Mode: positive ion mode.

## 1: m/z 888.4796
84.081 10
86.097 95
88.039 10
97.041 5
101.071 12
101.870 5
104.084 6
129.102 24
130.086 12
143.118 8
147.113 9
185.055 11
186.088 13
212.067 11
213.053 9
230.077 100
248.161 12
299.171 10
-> Small ions: 147.113 C6H15N2O2+, 130.086 C6H12NO2+, 101.071 C4H9N2O+, 88.039 C3H6NO2+, 86.097 C5H12N+, 84.081 C5H10N+. It comes off at 126 s.

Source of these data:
Source: Mus musculus
MS platform: Q Exactive
Preparation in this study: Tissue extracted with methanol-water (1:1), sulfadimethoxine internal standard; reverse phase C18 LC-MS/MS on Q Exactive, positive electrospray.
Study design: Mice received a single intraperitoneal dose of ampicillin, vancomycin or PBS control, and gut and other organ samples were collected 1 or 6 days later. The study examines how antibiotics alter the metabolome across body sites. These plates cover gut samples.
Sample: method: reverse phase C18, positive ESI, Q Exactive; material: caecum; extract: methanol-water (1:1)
Data set: ABX 3D Mouse Plates 1-16
Tags: 3DMouse
